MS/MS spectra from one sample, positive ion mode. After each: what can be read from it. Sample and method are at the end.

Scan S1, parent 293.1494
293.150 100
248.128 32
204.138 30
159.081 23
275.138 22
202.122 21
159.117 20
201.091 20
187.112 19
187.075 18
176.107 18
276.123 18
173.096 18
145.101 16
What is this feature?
Composition C15H21N2O4+; not identified further. Confidence 0.98. Observed at 184 s.
Possible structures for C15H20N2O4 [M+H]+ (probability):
Bripiodionen, CC(C)C1OC(=C2C(=O)C(CC(N)=O)N=C2O)C=CC1C, p=0.16
Epiderstatin, CC1CC(C)C(O)=NC1=CC(=O)CC1CC(=O)N=C(O)C1, p=0.13
CC1CC(C)C(O)=C(C(=N)CC2CC(=O)NC(=O)C2)C1=O, p=0.04
none of these, p=0.67
Peaks:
293.150 = C15H21N2O4+ (precursor)
204.138 = C13H18NO+ (C2H3NO3 lost)
202.122 = C13H16NO+ (C2H5NO3 lost)
201.091 = C13H13O2+ (C2H8N2O2 lost)
187.112 = C13H15O+
187.075 = C12H11O2+
176.107 = C11H14NO+
159.117 = C12H15+
159.081 = C11H11O+
145.101 = C11H13+

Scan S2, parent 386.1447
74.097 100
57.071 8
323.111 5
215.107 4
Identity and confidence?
Ion formula probably C17H24NO9+. This scan alone may not settle the call. Confidence 0.87. Observed at 185 s.
Peaks:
215.107 = C14H15O2+
57.071 = C4H9+

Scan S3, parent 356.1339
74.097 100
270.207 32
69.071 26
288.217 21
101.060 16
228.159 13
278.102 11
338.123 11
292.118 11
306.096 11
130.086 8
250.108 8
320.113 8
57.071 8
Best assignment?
Ion formula probably C16H22NO8+. Confidence 0.85. Observed at 187 s.
Peaks:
320.113 = C16H18NO6+ (2 H2O lost)
292.118 = C15H18NO5+ (CH2O2 + H2O lost)
250.108 = C13H16NO4+
130.086 = C6H12NO2+
101.060 = C5H9O2+
74.097 = C4H12N+
69.071 = C5H9+
57.071 = C4H9+

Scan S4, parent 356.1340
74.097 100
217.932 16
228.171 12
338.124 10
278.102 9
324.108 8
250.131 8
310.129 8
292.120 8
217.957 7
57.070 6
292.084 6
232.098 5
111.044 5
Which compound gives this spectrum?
Ion formula probably C16H22NO8+. Confidence 0.58. Observed at 194 s.
Peaks:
338.124 = C16H20NO7+ (H2O lost)
324.108 = C15H18NO7+ (CH4O lost)
310.129 = C15H20NO6+ (CH2O2 lost)
292.120 = C15H18NO5+ (CH2O2 + H2O lost)
232.098 = C13H14NO3+
111.044 = C6H7O2+
74.097 = C4H12N+
57.070 = C4H9+

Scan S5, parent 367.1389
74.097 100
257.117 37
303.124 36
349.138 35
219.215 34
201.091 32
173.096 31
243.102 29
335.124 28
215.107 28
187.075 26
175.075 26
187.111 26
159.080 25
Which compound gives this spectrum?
C18H23O8+; most likely C18H22O8 as [M+H]+. No structure assigned. Confidence 0.93. Observed at 194 s.
Peaks:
303.124 = C17H19O5+ (CH2O2 + H2O lost)
243.102 = C15H15O3+
215.107 = C14H15O2+
201.091 = C13H13O2+
187.075 = C12H11O2+
175.075 = C11H11O2+
159.080 = C11H11O+

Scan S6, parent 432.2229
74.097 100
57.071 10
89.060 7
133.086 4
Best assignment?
Ion formula probably C20H34NO9+. The call may need more than this one scan. Confidence 0.59. Observed at 199 s.
Peaks:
133.086 = C6H13O3+
89.060 = C4H9O2+
57.071 = C4H9+

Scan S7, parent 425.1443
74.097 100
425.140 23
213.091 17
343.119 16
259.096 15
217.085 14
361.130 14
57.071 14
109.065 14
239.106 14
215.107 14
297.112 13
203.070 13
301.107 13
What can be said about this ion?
Ion formula probably C20H25O10+. Confidence 0.73. Observed at 201 s.
Peaks:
361.130 = C19H21O7+ (CH2O2 + H2O lost)
343.119 = C19H19O6+ (CH6O4 lost)
301.107 = C17H17O5+
239.106 = C16H15O2+
215.107 = C14H15O2+
213.091 = C14H13O2+
203.070 = C12H11O3+
109.065 = C7H9O+
57.071 = C4H9+

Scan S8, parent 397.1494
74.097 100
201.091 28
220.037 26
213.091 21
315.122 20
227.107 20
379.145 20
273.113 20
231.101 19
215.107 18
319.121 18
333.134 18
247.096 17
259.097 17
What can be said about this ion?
C19H25O9+; most likely C19H24O9 as [M+H]+. No structure assigned. Confidence 0.82. Observed at 202 s.
Possible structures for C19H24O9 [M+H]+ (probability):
Hirsutolide, CC(=O)OCC1=C2C(=CC3(C)CCC(O)(O3)C(C)(O)CC2OC(C)=O)OC1=O, p=0.48
CC(=O)OCC1=C2C(=CC3(C)CCC(O)(O3)C(C)(OC(C)=O)CC2O)OC1=O, p=0.04
none of these, p=0.48
Peaks:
333.134 = C18H21O6+ (CH2O2 + H2O lost)
273.113 = C16H17O4+
259.097 = C15H15O4+
227.107 = C15H15O2+
220.037 = C11H8O5+•
215.107 = C14H15O2+
213.091 = C14H13O2+
201.091 = C13H13O2+

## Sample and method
Source given for the study: environmental samples
Acquired on: Q Exactive
Study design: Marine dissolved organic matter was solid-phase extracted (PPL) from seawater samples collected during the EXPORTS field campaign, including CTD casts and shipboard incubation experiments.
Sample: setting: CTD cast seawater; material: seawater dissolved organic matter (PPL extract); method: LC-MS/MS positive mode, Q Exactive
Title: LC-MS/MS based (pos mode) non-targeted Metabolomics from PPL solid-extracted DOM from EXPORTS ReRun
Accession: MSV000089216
